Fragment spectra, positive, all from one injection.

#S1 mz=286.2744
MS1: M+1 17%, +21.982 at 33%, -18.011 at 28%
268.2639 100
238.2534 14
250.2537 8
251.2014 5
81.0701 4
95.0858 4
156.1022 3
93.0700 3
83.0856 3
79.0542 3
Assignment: C17H36NO2+; most likely C17H35NO2 as [M+H]+. No structure assigned. Likely class: Organooxygen compounds. It comes off at 1.0 min. Energy setting: 30.
Peak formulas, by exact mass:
- m/z 268.2639 C17H34NO+ (H2O lost)
- m/z 250.2537 C17H32N+ (2 H2O lost)
- m/z 238.2534 C16H32N+ (CH4O2 lost)
- m/z 95.0858 C7H11+
- m/z 81.0701 C6H9+

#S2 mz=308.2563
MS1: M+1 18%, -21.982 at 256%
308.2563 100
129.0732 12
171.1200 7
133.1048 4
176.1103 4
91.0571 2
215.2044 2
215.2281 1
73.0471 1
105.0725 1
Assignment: Composition C17H35NNaO2+; not identified further. Another ion of the same compound would help confirm this. It comes off at 1.0 min. Energy setting: 30.

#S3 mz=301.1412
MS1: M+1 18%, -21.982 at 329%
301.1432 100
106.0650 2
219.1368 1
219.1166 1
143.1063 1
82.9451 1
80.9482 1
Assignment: Tentative composition C16H22NaO4+. This scan alone may not settle the call. It comes off at 1.0 min. Energy setting: 30.

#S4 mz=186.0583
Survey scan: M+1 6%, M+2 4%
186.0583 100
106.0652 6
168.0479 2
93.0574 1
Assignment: Tentative composition C8H12NO2S+. The call may need more than this one scan. It comes off at 1.0 min. Energy setting: 30.
Peak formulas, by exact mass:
- m/z 186.0583 precursor
- m/z 168.0479 C8H10NOS+ (H2O lost)
- m/z 106.0652 C7H8N+ (CH4O2S lost)
- m/z 93.0574 C6H7N+•

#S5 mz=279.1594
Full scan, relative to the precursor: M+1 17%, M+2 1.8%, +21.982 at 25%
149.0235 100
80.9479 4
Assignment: C16H23O4+; most likely C16H22O4 as [M+H]+. No structure assigned. Likely class: Benzene and substituted derivatives. It comes off at 1.0 min. Energy setting: 30.
Peak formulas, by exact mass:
- m/z 149.0235 C8H5O3+
Chance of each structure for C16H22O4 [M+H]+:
- Dibutyl phthalate, CCCCOC(=O)c1ccccc1C(=O)OCCCC 0.38
- Octyl hydrogen phthalate, CCCCCCCCOC(=O)c1ccccc1C(=O)O 0.04
- Diisobutyl phthalate, CC(C)COC(=O)c1ccccc1C(=O)OCC(C)C 0.03
- none of these 0.55

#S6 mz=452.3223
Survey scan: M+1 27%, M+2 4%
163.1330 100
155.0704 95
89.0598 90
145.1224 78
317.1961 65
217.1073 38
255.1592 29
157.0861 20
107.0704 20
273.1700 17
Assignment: Likely Bis[2-(2-butoxyethoxy)ethyl] hexandioate, CCCCOCCOCCOC(=O)CCCCC(=O)OCCOCCOCCCC (C22H42O8, [M+NH4]+). It comes off at 1.0 min. Energy setting: 30.
Peak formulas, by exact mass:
- m/z 217.1073 C10H17O5+
- m/z 163.1330 C8H19O3+ (*OCCOCCOCCCC)
- m/z 157.0861 C8H13O3+
- m/z 155.0704 C8H11O3+
- m/z 145.1224 C8H17O2+ (*CCOCCOCCCC)
- m/z 107.0704 C4H11O3+
- m/z 89.0598 C4H9O2+
Chance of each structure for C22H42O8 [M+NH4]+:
- Bis[2-(2-butoxyethoxy)ethyl] hexandioate, CCCCOCCOCCOC(=O)CCCCC(=O)OCCOCCOCCCC 0.78
- none of these 0.22

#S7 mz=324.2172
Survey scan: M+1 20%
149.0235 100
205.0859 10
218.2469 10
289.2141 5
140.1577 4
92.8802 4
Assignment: C18H30NO4+; most likely C18H26O4 as [M+NH4]+. No structure assigned. Likely class: Benzene and substituted derivatives. This scan alone may not settle the call. It comes off at 1.0 min. Energy setting: 30.
Peak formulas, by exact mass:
- m/z 149.0235 C8H5O3+

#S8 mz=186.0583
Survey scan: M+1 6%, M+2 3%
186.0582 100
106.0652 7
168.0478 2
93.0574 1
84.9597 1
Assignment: Tentative composition C8H12NO2S+. The call may need more than this one scan. It comes off at 1.0 min. Energy setting: 30.
Peak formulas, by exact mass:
- m/z 186.0582 precursor
- m/z 168.0478 C8H10NOS+ (H2O lost)
- m/z 106.0652 C7H8N+ (CH4O2S lost)
- m/z 93.0574 C6H7N+•

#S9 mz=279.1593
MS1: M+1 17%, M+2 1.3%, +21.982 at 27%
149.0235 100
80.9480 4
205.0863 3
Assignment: C16H23O4+; most likely C16H22O4 as [M+H]+. No structure assigned. Likely class: Benzene and substituted derivatives. It comes off at 1.0 min. Energy setting: 30.
Peak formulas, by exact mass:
- m/z 149.0235 C8H5O3+
Chance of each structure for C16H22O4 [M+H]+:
- Dibutyl phthalate, CCCCOC(=O)c1ccccc1C(=O)OCCCC 0.38
- none of these 0.62

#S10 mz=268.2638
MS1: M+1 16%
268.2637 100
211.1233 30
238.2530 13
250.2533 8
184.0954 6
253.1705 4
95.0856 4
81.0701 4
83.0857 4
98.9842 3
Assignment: Composition C17H34NO+; not identified further. It comes off at 1.0 min. Energy setting: 30.

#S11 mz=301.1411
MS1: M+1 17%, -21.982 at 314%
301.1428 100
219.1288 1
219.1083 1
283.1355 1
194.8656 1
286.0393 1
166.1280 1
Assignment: Tentative composition C16H22NaO4+. This scan alone may not settle the call. It comes off at 1.0 min. Energy setting: 30.

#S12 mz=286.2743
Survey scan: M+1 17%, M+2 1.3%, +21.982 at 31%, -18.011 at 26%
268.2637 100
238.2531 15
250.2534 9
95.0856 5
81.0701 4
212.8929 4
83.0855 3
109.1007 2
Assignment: C17H36NO2+; most likely C17H35NO2 as [M+H]+. No structure assigned. Likely class: Organooxygen compounds. It comes off at 1.0 min. Energy setting: 30.
Peak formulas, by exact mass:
- m/z 268.2637 C17H34NO+ (H2O lost)
- m/z 250.2534 C17H32N+ (2 H2O lost)
- m/z 238.2531 C16H32N+ (CH4O2 lost)
- m/z 95.0856 C7H11+

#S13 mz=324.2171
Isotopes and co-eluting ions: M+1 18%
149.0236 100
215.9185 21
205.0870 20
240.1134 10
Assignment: C18H30NO4+; most likely C18H26O4 as [M+NH4]+. No structure assigned. Likely class: Benzene and substituted derivatives. It comes off at 1.0 min. Energy setting: 30.
Peak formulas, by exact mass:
- m/z 149.0236 C8H5O3+
Chance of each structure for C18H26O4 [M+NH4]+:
- 1-O-butyl 2-O-hexyl benzene-1,2-dicarboxylate, CCCCCCOC(=O)c1ccccc1C(=O)OCCCC 0.10
- none of these 0.90

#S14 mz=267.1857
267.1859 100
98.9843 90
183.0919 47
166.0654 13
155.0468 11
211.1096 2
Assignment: C18H23N2+; most likely C18H22N2 as [M+H]+. No structure assigned. It comes off at 1.1 min. Energy setting: 30.

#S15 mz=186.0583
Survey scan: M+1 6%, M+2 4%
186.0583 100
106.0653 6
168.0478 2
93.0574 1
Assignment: Tentative composition C8H12NO2S+. The call may need more than this one scan. It comes off at 1.1 min. Energy setting: 30.
Peak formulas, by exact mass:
- m/z 186.0583 precursor
- m/z 168.0478 C8H10NOS+ (H2O lost)
- m/z 106.0653 C7H8N+ (CH4O2S lost)
- m/z 93.0574 C6H7N+•

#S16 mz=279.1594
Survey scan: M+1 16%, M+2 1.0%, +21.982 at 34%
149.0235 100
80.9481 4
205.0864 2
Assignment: Tentatively Dibutyl phthalate, CCCCOC(=O)c1ccccc1C(=O)OCCCC or a related isomer (C16H22O4, [M+H]+). Likely class: Benzene and substituted derivatives. It comes off at 1.1 min. Energy setting: 30.
Peak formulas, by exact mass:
- m/z 149.0235 C8H5O3+
Chance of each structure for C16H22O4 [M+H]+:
- Dibutyl phthalate, CCCCOC(=O)c1ccccc1C(=O)OCCCC 0.38
- Diisobutyl phthalate, CC(C)COC(=O)c1ccccc1C(=O)OCC(C)C 0.04
- Octyl hydrogen phthalate, CCCCCCCCOC(=O)c1ccccc1C(=O)O 0.03
- none of these 0.55

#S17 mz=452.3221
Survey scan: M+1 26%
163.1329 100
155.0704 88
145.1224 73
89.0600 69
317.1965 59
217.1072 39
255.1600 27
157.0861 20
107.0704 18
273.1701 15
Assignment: Tentatively Bis[2-(2-butoxyethoxy)ethyl] hexandioate, CCCCOCCOCCOC(=O)CCCCC(=O)OCCOCCOCCCC (C22H42O8, [M+NH4]+). It comes off at 1.1 min. Energy setting: 30.
Peak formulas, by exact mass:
- m/z 217.1072 C10H17O5+
- m/z 163.1329 C8H19O3+
- m/z 157.0861 C8H13O3+
- m/z 155.0704 C8H11O3+
- m/z 145.1224 C8H17O2+
- m/z 107.0704 C4H11O3+
- m/z 89.0600 C4H9O2+
Chance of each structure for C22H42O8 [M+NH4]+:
- Bis[2-(2-butoxyethoxy)ethyl] hexandioate, CCCCOCCOCCOC(=O)CCCCC(=O)OCCOCCOCCCC 0.69
- bis[2-(2-butoxyethoxy)ethyl] 2-propylpropanedioate, CCCCOCCOCCOC(=O)C(CCC)C(=O)OCCOCCOCCCC 0.03
- none of these 0.28

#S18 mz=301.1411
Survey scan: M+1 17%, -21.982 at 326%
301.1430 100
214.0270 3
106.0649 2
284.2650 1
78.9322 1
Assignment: Tentative composition C16H22NaO4+. This scan alone may not settle the call. It comes off at 1.1 min. Energy setting: 30.

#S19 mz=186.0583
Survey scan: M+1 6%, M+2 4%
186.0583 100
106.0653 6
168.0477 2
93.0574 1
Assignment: Tentative composition C8H12NO2S+. The call may need more than this one scan. It comes off at 1.1 min. Energy setting: 30.
Peak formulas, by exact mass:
- m/z 186.0583 precursor
- m/z 168.0477 C8H10NOS+ (H2O lost)
- m/z 106.0653 C7H8N+ (CH4O2S lost)
- m/z 93.0574 C6H7N+•

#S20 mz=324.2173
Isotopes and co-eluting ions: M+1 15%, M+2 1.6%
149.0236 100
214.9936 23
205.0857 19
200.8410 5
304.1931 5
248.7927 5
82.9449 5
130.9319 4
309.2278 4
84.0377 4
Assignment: [M+NH4]+ of C18H26O4; probably Dipentyl phthalate, CCCCCOC(=O)c1ccccc1C(=O)OCCCCC or a near isomer. Likely class: Benzene and substituted derivatives. This scan alone may not settle the call. It comes off at 1.1 min. Energy setting: 30.
Peak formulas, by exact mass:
- m/z 149.0236 C8H5O3+

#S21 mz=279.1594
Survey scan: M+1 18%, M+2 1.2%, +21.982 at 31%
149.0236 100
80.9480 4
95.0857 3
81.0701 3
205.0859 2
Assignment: Tentatively Dibutyl phthalate, CCCCOC(=O)c1ccccc1C(=O)OCCCC or a related isomer (C16H22O4, [M+H]+). Likely class: Benzene and substituted derivatives. It comes off at 1.1 min. Energy setting: 30.
Peak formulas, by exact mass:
- m/z 149.0236 C8H5O3+
Chance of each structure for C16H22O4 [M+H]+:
- Dibutyl phthalate, CCCCOC(=O)c1ccccc1C(=O)OCCCC 0.52
- Diisobutyl phthalate, CC(C)COC(=O)c1ccccc1C(=O)OCC(C)C 0.07
- MEHP, CCCCC(CC)COC(=O)c1ccccc1C(=O)O 0.05
- none of these 0.36

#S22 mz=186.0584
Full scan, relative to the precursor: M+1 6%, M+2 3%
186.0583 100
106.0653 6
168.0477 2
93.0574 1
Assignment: Tentative composition C8H12NO2S+. The call may need more than this one scan. It comes off at 1.1 min. Energy setting: 30.
Peak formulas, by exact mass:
- m/z 186.0583 precursor
- m/z 168.0477 C8H10NOS+ (H2O lost)
- m/z 106.0653 C7H8N+ (CH4O2S lost)
- m/z 93.0574 C6H7N+•

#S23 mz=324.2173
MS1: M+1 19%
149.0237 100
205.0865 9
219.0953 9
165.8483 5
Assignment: [M+NH4]+ of C18H26O4; probably Dipentyl phthalate, CCCCCOC(=O)c1ccccc1C(=O)OCCCCC or a near isomer. Likely class: Benzene and substituted derivatives. It comes off at 1.2 min. Energy setting: 30.
Peak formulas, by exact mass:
- m/z 149.0237 C8H5O3+
Chance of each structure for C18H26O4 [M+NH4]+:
- Dipentyl phthalate, CCCCCOC(=O)c1ccccc1C(=O)OCCCCC 0.11
- none of these 0.89

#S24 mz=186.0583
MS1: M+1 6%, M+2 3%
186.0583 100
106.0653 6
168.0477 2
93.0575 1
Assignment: Tentative composition C8H12NO2S+. The call may need more than this one scan. It comes off at 1.2 min. Energy setting: 30.
Peak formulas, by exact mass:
- m/z 186.0583 precursor
- m/z 168.0477 C8H10NOS+ (H2O lost)
- m/z 106.0653 C7H8N+ (CH4O2S lost)
- m/z 93.0575 C6H7N+•

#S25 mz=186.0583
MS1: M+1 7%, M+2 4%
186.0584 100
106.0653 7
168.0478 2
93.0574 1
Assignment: Tentative composition C8H12NO2S+. The call may need more than this one scan. It comes off at 1.2 min. Energy setting: 30.
Peak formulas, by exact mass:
- m/z 186.0584 precursor
- m/z 168.0478 C8H10NOS+ (H2O lost)
- m/z 106.0653 C7H8N+ (CH4O2S lost)
- m/z 93.0574 C6H7N+•

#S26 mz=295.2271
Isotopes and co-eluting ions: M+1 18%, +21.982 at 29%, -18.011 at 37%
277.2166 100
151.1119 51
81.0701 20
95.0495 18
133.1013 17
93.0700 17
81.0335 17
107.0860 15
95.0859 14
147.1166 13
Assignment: A weak lead: FA 18:3;O, C18H30O3, [M+H]+. It comes off at 1.2 min. Energy setting: 30.
Peak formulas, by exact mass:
- m/z 277.2166 C18H29O2+ (H2O lost)
- m/z 151.1119 C10H15O+
- m/z 147.1166 C11H15+
- m/z 133.1013 C10H13+
- m/z 107.0860 C8H11+
- m/z 95.0859 C7H11+
- m/z 95.0495 C6H7O+
- m/z 93.0700 C7H9+
- m/z 81.0701 C6H9+
- m/z 81.0335 C5H5O+

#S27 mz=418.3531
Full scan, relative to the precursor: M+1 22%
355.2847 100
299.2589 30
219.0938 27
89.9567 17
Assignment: Tentative composition C23H48NO5+. It comes off at 1.2 min. Energy setting: 30.
Peak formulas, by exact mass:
- m/z 355.2847 C21H39O4+ (C2H9NO lost)
- m/z 299.2589 C18H35O3+

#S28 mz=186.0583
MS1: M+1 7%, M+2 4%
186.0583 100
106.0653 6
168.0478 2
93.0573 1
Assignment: Tentative composition C8H12NO2S+. The call may need more than this one scan. It comes off at 1.2 min. Energy setting: 30.
Peak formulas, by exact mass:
- m/z 186.0583 precursor
- m/z 168.0478 C8H10NOS+ (H2O lost)
- m/z 106.0653 C7H8N+ (CH4O2S lost)
- m/z 93.0573 C6H7N+•

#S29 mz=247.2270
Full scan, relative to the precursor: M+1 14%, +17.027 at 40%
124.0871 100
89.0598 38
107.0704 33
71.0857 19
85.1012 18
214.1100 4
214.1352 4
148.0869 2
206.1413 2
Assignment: Composition C14H31O3+; not identified further. Another ion of the same compound would help confirm this. It comes off at 1.3 min. Energy setting: 30.
Peak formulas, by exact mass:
- m/z 107.0704 C4H11O3+
- m/z 85.1012 C6H13+
- m/z 71.0857 C5H11+

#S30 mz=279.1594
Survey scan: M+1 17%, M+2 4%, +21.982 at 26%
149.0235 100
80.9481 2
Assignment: Tentatively Dibutyl phthalate, CCCCOC(=O)c1ccccc1C(=O)OCCCC or a related isomer (C16H22O4, [M+H]+). Likely class: Benzene and substituted derivatives. It comes off at 1.3 min. Energy setting: 30.
Peak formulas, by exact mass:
- m/z 149.0235 C8H5O3+
Chance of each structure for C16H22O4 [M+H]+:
- Dibutyl phthalate, CCCCOC(=O)c1ccccc1C(=O)OCCCC 0.38
- Octyl hydrogen phthalate, CCCCCCCCOC(=O)c1ccccc1C(=O)O 0.03
- Diisobutyl phthalate, CC(C)COC(=O)c1ccccc1C(=O)OCC(C)C 0.03
- none of these 0.56

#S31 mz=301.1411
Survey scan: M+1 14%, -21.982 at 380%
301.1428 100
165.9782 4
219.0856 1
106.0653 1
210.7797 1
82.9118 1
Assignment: Composition C16H22NaO4+; not identified further. Another ion of the same compound would help confirm this. It comes off at 1.3 min. Energy setting: 30.

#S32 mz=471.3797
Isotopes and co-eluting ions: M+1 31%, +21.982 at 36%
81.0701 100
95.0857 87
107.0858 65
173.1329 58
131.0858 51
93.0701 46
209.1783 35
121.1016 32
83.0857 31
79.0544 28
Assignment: Ranked ion formulas (unconfirmed): C26H51N2O5+ (score 0.86, explains 92%). Assuming C26H51N2O5+: peaks explained: 173.1329 C13H17+, 131.0858 C10H11+, 107.0858 C8H11+, 95.0857 C7H11+, 93.0701 C7H9+, 83.0857 C6H11+, 81.0701 C6H9+, 79.0544 C6H7+. It comes off at 1.3 min. Energy setting: 30.

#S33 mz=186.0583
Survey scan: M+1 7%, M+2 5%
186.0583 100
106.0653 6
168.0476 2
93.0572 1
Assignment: Tentative composition C8H12NO2S+. The call may need more than this one scan. It comes off at 1.3 min. Energy setting: 30.
Peak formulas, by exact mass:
- m/z 186.0583 precursor
- m/z 168.0476 C8H10NOS+ (H2O lost)
- m/z 106.0653 C7H8N+ (CH4O2S lost)
- m/z 93.0572 C6H7N+•

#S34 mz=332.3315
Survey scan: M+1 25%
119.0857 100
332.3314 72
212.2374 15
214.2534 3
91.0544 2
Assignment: [M]+ of C23H42N; probably dodecyl-[(4-ethylphenyl)methyl]-dimethylazanium, CCCCCCCCCCCC[N+](C)(C)Cc1ccc(CC)cc1 or a near isomer. Likely class: Benzene and substituted derivatives. It comes off at 1.3 min. Energy setting: 30.
Peak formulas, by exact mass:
- m/z 332.3314 precursor
- m/z 212.2374 C14H30N+
- m/z 119.0857 C9H11+
Chance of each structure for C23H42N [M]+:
- dodecyl-[(4-ethylphenyl)methyl]-dimethylazanium, CCCCCCCCCCCC[N+](C)(C)Cc1ccc(CC)cc1 0.72
- none of these 0.28

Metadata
Organism or sample type: Arabidopsis thaliana
Acquired on: Thermo Q Exactive HF hybrid Orbitrap
Material: plant tissue
Method: lipidomics, CSH C18, positive mode
Study: Arabidopsis Nit1 knockout metabolomics
